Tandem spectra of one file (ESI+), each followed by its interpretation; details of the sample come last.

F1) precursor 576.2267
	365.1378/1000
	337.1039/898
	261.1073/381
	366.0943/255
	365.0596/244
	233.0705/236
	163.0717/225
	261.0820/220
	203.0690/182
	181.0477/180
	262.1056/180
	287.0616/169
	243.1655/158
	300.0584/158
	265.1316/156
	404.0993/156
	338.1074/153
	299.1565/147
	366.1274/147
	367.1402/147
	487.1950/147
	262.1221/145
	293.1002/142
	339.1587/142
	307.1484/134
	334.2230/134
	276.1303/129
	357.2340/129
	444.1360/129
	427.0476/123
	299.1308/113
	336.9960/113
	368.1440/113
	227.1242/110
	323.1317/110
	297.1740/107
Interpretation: Ion formula probably C31H36NaO9+. The selected precursor is its M+1 isotope peak. It comes off at 2.6 min.

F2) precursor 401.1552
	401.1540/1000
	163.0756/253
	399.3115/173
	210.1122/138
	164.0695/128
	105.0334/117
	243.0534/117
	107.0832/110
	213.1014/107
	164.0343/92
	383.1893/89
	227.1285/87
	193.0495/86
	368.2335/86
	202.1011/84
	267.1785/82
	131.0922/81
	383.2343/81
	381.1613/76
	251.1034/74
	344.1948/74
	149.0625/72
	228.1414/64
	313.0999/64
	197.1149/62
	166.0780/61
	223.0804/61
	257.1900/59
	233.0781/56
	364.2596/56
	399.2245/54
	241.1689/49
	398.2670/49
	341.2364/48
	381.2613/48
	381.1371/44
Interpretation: Ion formula probably C20H26NaO7+. It comes off at 4.6 min.

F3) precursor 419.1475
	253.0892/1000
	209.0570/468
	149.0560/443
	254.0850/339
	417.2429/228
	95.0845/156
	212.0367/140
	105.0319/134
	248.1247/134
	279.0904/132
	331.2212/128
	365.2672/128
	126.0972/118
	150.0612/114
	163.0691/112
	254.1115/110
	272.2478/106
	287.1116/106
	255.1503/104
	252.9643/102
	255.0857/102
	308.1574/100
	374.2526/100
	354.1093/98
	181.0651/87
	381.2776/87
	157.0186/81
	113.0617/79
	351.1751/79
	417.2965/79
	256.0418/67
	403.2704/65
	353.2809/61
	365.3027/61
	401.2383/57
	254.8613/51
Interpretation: No confident formula. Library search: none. It comes off at 6.0 min.

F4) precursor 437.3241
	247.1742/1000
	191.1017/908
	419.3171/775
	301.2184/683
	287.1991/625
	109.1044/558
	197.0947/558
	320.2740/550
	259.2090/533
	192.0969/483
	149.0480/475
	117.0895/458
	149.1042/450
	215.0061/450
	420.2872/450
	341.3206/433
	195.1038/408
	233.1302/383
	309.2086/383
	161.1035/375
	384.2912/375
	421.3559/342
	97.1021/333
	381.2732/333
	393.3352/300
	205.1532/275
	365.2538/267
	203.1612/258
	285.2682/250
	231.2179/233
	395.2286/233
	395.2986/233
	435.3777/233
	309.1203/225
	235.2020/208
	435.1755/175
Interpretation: Losses from the precursor: H2O to 419.3171, CO2 to 393.3352. Fragments with one fitting formula: 97.1021 C7H13+. No confident formula. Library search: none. It comes off at 8.3 min.

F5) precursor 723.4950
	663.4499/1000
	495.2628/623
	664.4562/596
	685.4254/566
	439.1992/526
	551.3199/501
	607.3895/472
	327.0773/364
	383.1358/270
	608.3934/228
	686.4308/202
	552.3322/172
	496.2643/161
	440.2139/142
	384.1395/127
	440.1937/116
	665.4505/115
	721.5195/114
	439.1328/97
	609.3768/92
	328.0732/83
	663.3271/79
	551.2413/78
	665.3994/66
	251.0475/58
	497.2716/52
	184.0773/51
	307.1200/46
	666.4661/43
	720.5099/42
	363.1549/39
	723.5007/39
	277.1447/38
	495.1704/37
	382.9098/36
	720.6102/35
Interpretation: Ion formula probably C39H73NaO8P+. This ion alone may not settle the call. Much of the strong signal is not assigned to this ion. It comes off at 8.9 min.

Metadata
Organism: Homo sapiens
MS platform: maXis
Material: skin swab
Clinical group: deceased
Treatment: decomposition of donor body outdoors
Extract: 80% methanol
Method: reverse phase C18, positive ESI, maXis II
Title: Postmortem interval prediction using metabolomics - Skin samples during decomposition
